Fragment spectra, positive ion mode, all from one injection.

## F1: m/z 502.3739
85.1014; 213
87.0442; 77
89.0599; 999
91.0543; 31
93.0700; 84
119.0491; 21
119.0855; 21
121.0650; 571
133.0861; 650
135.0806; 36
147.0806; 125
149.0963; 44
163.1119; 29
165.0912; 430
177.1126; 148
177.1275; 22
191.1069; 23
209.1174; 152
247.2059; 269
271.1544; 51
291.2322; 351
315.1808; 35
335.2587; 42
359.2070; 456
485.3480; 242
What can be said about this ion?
Mass differences fit NH3 to 485.3480. [M+NH4]+ of C27H48O7; a weak lead is CCCCCCCCCc1ccc(OCCOCCOCCOCCOCCOCCO)cc1 or something close to it. Likely class: Benzene and substituted derivatives. Elutes at 10.6 min.
Chance of each structure for C27H48O7 [M+NH4]+: CCCCCCC(C)(C)c1ccc(OCCOCCOCCOCCOCCOCCO)cc1 (21%); CCCCCCCCCc1ccc(OCCOCCOCCOCCOCCOCCO)cc1 (14%); other (65%)

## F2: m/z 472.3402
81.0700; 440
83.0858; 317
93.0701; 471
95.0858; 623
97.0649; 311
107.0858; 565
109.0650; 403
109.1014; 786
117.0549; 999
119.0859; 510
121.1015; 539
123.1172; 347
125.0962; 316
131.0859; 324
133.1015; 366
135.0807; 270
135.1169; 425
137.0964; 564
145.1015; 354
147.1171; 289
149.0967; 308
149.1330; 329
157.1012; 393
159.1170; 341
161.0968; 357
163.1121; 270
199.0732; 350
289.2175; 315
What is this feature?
By mass alone: 117.0549 C5H9O3+, 109.1014 C8H13+, 95.0858 C7H11+. Formula: undetermined. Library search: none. Elutes at 10.4 min.

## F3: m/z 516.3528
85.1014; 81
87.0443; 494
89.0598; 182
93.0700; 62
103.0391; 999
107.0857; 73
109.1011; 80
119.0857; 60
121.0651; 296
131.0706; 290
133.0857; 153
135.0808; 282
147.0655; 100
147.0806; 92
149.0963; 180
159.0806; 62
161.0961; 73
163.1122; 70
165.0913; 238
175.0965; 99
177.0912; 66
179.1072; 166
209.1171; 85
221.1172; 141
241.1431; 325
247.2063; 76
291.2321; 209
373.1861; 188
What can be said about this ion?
Assigned ions: 241.1431 C13H21O4+, 103.0391 C4H7O3+, 87.0443 C4H7O2+. [M+NH4]+ of C27H46O8; a weak lead is CCCCCCCCCc1ccc(OCCOCCOCCOCCOCCOCC(=O)O)cc1 or something close to it. Elutes at 10.6 min.
Chance of each structure for C27H46O8 [M+NH4]+: CCCCCCCCCc1ccc(OCCOCCOCCOCCOCCOCC(=O)O)cc1 (42%); CCC(C)CCC(CC)c1ccc(OCCOCCOCCOCCOCCOCC(=O)O)cc1 (8%); other (50%)

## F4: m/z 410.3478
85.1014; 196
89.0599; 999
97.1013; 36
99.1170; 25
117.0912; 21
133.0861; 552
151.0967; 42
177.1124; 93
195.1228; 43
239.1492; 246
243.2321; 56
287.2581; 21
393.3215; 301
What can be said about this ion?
Mass differences fit NH3 to 393.3215. Fragment formulas: 393.3215 C21H45O6+, 239.1492 C10H23O6+. [M+NH4]+ of C21H44O6; a weak lead is 2-[2-[2-[2-(2-undecoxyethoxy)ethoxy]ethoxy]ethoxy]ethanol, CCCCCCCCCCCOCCOCCOCCOCCOCCO or something close to it. Likely class: Organooxygen compounds. Elutes at 10.5 min.
Chance of each structure for C21H44O6 [M+NH4]+: 2-[2-[2-[2-(2-undecoxyethoxy)ethoxy]ethoxy]ethoxy]ethanol, CCCCCCCCCCCOCCOCCOCCOCCOCCO (66%); CC(C)CCCCCCCCOCCOCCOCCOCCOCCO (5%); other (29%)

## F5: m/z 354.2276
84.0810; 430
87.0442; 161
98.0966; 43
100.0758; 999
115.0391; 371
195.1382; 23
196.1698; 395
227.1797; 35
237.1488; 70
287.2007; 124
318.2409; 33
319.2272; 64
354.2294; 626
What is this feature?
Main product ions: 196.1698 C12H22NO+, 100.0758 C5H10NO+, 84.0810 C5H10N+. Tentative composition C19H32NO5+. Elutes at 10.4 min.

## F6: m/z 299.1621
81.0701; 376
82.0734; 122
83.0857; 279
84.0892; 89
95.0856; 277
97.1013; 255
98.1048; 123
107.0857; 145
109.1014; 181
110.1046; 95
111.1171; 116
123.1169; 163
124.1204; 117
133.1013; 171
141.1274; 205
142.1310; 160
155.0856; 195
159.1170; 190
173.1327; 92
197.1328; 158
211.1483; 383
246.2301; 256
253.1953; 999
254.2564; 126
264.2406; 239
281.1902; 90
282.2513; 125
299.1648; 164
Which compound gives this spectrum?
Tentative composition C19H23O3+. Elutes at 10.4 min.

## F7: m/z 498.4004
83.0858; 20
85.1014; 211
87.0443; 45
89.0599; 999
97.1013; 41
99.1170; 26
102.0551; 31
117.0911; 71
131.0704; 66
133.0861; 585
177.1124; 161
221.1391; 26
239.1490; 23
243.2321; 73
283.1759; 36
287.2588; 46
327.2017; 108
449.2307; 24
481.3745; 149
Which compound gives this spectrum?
Mass differences fit NH3 to 481.3745. [M+NH4]+ of C25H52O8; a weak lead is CCCCCCCCCCCOCCOCCOCCOCCOCCOCCOCCO or something close to it. Elutes at 10.5 min.
Chance of each structure for C25H52O8 [M+NH4]+: CCCCCCCCCCCOCCOCCOCCOCCOCCOCCOCCO (55%); other (45%)

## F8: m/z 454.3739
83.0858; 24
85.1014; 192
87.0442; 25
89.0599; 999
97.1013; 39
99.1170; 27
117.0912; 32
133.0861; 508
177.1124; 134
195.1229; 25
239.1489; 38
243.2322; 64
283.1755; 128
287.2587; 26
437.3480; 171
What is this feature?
Mass differences fit NH3 to 437.3480. Main product ions: 437.3480 C23H49O7+, 133.0861 C6H13O3+, 89.0599 C4H9O2+, 85.1014 C6H13+. [M+NH4]+ of C23H48O7; a weak lead is CCCCCCCCCCCOCCOCCOCCOCCOCCOCCO or something close to it. Elutes at 10.5 min.
Chance of each structure for C23H48O7 [M+NH4]+: CCCCCCCCCCCOCCOCCOCCOCCOCCOCCO (66%); other (34%)

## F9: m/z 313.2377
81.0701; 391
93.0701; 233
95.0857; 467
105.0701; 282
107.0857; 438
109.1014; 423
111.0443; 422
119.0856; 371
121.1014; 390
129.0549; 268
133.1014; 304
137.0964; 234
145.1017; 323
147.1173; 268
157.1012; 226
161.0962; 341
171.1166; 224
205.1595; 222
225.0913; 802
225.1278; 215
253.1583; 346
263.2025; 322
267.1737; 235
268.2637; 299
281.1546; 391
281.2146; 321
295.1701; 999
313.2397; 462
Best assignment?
Tentative composition C18H33O4+. Elutes at 10.4 min.

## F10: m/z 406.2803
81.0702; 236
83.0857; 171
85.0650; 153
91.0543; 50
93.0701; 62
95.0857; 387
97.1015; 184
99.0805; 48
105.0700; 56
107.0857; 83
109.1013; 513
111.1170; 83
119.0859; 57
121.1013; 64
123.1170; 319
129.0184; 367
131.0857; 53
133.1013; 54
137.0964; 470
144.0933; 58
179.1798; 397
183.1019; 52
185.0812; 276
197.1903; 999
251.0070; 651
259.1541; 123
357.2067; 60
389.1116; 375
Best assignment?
C20H40NO7+; most likely C20H36O7 as [M+NH4]+. No structure assigned. Elutes at 10.5 min.

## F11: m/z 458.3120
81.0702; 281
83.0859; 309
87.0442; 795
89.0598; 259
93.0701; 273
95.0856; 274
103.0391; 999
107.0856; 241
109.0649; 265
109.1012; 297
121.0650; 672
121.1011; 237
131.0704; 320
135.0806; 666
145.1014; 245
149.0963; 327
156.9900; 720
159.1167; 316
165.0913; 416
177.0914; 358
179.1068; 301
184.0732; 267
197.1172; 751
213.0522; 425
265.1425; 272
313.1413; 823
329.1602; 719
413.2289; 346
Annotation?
Fragment formulas: 329.1602 C16H25O7+, 197.1172 C11H17O3+, 135.0806 C9H11O+, 121.0650 C8H9O+, 103.0391 C4H7O3+, 87.0442 C4H7O2+. C24H44NO7+; most likely C24H40O7 as [M+NH4]+. No structure assigned. Elutes at 10.3 min.

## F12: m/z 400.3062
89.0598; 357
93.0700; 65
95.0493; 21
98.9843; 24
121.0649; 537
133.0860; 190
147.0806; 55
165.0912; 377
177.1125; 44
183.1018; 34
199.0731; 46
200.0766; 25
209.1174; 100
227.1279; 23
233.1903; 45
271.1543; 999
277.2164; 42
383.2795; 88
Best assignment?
Assigned ions: 271.1543 C14H23O5+, 121.0649 C8H9O+. Likely Triton X-45(n=4), CC(C)(C)CC(C)(C)c1ccc(OCCOCCOCCOCCO)cc1 (C22H38O5, [M+NH4]+). Likely class: Benzene and substituted derivatives. Elutes at 10.3 min.
Chance of each structure for C22H38O5 [M+NH4]+: Triton X-45(n=4), CC(C)(C)CC(C)(C)c1ccc(OCCOCCOCCOCCO)cc1 (79%); other (21%)

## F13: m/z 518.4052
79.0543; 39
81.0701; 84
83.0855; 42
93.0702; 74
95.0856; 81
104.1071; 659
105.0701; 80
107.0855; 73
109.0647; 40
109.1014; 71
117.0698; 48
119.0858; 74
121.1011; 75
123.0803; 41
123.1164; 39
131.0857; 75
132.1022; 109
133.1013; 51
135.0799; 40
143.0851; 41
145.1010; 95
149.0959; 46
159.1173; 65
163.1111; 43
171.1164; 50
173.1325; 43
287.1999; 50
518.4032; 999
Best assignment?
[M+H]+ of C28H55NO7; a weak lead is LDGCC 18:0, CCCCCCCCCCCCCCCCCC(=O)OCC(O)COC(OCC[N+](C)(C)C)C(=O)[O-] or something close to it. Elutes at 10.5 min.

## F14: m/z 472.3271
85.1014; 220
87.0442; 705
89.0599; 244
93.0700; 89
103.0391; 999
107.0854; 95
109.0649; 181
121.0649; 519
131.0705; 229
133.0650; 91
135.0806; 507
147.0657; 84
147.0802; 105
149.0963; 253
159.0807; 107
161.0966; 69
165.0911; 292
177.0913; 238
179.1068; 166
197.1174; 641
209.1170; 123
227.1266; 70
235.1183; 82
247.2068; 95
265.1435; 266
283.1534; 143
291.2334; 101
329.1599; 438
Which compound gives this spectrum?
[M+NH4]+ of C25H42O7; a weak lead is CCCCCCCCCc1ccc(OCCOCCOCCOCCOCC(=O)O)cc1 or something close to it. Elutes at 10.6 min.
Chance of each structure for C25H42O7 [M+NH4]+: CCCCCCCCCc1ccc(OCCOCCOCCOCCOCC(=O)O)cc1 (21%); CCC(C)CCC(CC)c1ccc(OCCOCCOCCOCCOCC(=O)O)cc1 (9%); CCCCCCC(C)(C)c1ccc(OCCOCCOCCOCCOCC(=O)O)cc1 (in silico) (5%); other (65%)

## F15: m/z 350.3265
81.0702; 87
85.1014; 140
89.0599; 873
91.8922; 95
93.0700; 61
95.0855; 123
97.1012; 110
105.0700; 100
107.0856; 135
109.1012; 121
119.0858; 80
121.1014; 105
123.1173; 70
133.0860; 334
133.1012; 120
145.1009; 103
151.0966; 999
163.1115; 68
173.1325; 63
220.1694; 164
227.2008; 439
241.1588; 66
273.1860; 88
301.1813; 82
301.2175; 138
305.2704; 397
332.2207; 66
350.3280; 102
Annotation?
Peaks explained: 151.0966 C6H15O4+, 133.1012 C10H13+, 109.1012 C8H13+, 107.0856 C8H11+, 95.0855 C7H11+, 85.1014 C6H13+. [M+NH4]+ of C19H40O4; a weak lead is 2-[2-(2-tridecoxyethoxy)ethoxy]ethanol, CCCCCCCCCCCCCOCCOCCOCCO or something close to it. Elutes at 10.6 min.
Chance of each structure for C19H40O4 [M+NH4]+: 2-[2-(2-tridecoxyethoxy)ethoxy]ethanol, CCCCCCCCCCCCCOCCOCCOCCO (51%); other (49%)

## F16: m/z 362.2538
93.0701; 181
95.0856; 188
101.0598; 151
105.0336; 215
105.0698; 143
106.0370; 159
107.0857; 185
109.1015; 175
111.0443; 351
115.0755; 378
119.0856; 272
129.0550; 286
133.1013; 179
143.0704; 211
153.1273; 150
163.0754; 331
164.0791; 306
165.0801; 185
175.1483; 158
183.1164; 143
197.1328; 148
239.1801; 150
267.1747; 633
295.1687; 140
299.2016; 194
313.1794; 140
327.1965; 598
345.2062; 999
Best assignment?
C18H36NO6+; most likely C18H32O6 as [M+NH4]+. No structure assigned. Elutes at 10.4 min.

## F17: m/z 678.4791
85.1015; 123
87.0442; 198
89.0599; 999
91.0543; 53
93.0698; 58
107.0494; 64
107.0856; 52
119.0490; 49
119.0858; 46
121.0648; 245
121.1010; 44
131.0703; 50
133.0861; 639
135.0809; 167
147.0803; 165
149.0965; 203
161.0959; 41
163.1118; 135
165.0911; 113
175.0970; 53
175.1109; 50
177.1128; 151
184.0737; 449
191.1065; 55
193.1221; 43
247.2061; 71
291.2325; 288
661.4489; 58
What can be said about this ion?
By mass alone: 133.0861 C6H13O3+, 121.0648 C8H9O+, 89.0599 C4H9O2+. Formula: undetermined. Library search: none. Elutes at 10.6 min.

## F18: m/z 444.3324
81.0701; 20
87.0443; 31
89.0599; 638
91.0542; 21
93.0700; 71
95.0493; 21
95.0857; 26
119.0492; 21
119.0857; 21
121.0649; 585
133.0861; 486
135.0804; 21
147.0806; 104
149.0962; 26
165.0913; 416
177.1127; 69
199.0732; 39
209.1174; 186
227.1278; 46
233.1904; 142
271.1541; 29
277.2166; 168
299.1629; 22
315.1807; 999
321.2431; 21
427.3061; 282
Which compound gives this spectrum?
Mass differences fit NH3 to 427.3061. Likely CC(C)(C)CC(C)(C)c1ccc(OCCOCCOCCOCCOCCO)cc1 (C24H42O6, [M+NH4]+). Elutes at 10.3 min.
Chance of each structure for C24H42O6 [M+NH4]+: CC(C)(C)CC(C)(C)c1ccc(OCCOCCOCCOCCOCCO)cc1 (76%); other (24%)

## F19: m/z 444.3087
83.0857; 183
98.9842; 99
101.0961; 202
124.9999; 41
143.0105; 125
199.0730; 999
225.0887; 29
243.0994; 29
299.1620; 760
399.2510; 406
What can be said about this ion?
Mass differences fit C2H7N to 399.2510. C20H47NO7P+; most likely C20H43O7P as [M+NH4]+. No structure assigned. Elutes at 10.4 min.
Chance of each structure for C20H43O7P [M+NH4]+: CCCCCCOCCOP(=O)(OCCOCCCC)OCCOCCCC (in silico) (10%); other (90%)

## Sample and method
Source given for the study: Ocean Environmental Samples
Mass spectrometer: Q Exactive
Run details: method: Q Exactive LC-MS
Study: 220420 PlumesBlooms EnvMetabOrbi
